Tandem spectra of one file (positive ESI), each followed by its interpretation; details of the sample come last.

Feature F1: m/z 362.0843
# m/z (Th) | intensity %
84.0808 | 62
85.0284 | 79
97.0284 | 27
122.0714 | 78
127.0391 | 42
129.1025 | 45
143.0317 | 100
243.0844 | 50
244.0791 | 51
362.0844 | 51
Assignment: By mass alone: 129.1025 C6H13N2O+, 127.0391 C6H7O3+, 122.0714 C6H8N3+, 97.0284 C5H5O2+, 85.0284 C4H5O2+, 84.0808 C5H10N+. Elutes at 0.3 min.

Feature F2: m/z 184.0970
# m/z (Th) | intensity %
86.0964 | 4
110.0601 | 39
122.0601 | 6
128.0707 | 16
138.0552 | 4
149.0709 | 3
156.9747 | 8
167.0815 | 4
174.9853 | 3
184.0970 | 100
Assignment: Ion C9H14NO3+, likely [M+H]+ of C9H13NO3; structure open. Elutes at 0.3 min.
Peak assignments: 184.0970 = C9H14NO3+ precursor; 138.0552 = C7H8NO2+ (loss of C2H6O); 128.0707 = C6H10NO2+ (loss of C3H4O); 122.0601 = C7H8NO+ (loss of C2H6O2); 110.0601 = C6H8NO+ (loss of C3H6O2); 86.0964 = C5H12N+ (loss of C4H2O3)

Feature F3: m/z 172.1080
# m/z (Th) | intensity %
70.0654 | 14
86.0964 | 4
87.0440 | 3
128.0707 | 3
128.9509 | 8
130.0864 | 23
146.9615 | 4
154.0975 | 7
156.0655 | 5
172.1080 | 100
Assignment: Ion C7H14N3O2+, likely [M+H]+ of C7H13N3O2; structure open. Elutes at 0.3 min.
Peak assignments: 172.1080 = C7H14N3O2+ precursor; 154.0975 = C7H12N3O+ (loss of H2O); 130.0864 = C6H12NO2+ (loss of CH2N2); 128.0707 = C6H10NO2+ (loss of CH4N2); 87.0440 = C4H7O2+ (loss of C3H7N3); 86.0964 = C5H12N+ (loss of C2H2N2O2); 70.0654 = C4H8N+ (loss of C3H6N2O2)
Candidates for C7H13N3O2 [M+H]+, with the chance of each: 2-(1-carbamimidoylpyrrolidin-2-yl)acetic acid, N=C(N)N1CCCC1CC(=O)O: 21%; something else: 79%

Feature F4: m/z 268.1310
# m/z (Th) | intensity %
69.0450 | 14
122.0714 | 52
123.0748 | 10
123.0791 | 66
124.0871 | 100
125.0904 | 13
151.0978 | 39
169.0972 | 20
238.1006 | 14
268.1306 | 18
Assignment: Best ion formula, uncertain: C12H18N3O4+. Elutes at 0.5 min.
Peak assignments: 268.1306 = C12H18N3O4+ precursor; 169.0972 = C8H13N2O2+ (loss of C4H5NO2); 124.0871 = C6H10N3+ (loss of C6H8O4); 123.0791 = C6H9N3+•; 122.0714 = C6H8N3+ (loss of C6H10O4); 69.0450 = C3H5N2+ (loss of C9H13NO4)

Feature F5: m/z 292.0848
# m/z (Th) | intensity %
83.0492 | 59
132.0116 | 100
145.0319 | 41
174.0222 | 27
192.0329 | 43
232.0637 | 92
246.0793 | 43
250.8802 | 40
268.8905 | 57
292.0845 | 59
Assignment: Best ion formula, uncertain: C11H18NO6S+. Elutes at 0.6 min.
Peak assignments: 292.0845 = C11H18NO6S+ precursor; 246.0793 = C10H16NO4S+ (loss of CH2O2); 232.0637 = C9H14NO4S+ (loss of C2H4O2); 192.0329 = C6H10NO4S+ (loss of C5H8O2); 174.0222 = C6H8NO3S+ (loss of C5H10O3); 145.0319 = C6H9O2S+ (loss of C5H9NO4); 132.0116 = C4H6NO2S+ (loss of C7H12O4); 83.0492 = C5H7O+

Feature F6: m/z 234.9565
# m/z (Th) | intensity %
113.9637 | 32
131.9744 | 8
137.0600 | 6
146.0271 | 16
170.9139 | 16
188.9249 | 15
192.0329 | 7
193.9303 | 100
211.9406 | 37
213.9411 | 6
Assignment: Likely inorganic or metal-containing ion. Elutes at 0.7 min.

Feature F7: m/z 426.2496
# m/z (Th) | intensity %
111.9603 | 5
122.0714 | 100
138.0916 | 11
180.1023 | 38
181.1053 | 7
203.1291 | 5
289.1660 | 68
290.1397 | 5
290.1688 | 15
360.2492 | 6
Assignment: By mass alone: 138.0916 C8H12NO+, 122.0714 C6H8N3+. Tentative formulas, best first: C23H32N5O3+ 0.19. Elutes at 0.8 min.

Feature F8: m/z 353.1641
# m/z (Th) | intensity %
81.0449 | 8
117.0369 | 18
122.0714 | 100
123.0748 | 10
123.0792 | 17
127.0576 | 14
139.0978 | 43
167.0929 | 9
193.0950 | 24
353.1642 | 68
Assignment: By mass alone: 167.0929 C7H11N4O+, 139.0978 C6H11N4+, 122.0714 C6H8N3+, 81.0449 C4H5N2+. Tentative formulas, best first: C16H25N4O3S+ 0.25. Elutes at 0.9 min.

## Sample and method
Source: Homo sapiens
Acquired on: Q Exactive
Study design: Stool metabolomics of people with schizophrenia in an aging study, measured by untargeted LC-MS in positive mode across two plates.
Material: stool
Clinical group: schizophrenia
Method: positive mode, Q Exactive
Data set: Schizophrenia and aging study
Keywords: Metabolomics, Stool, LC/MS
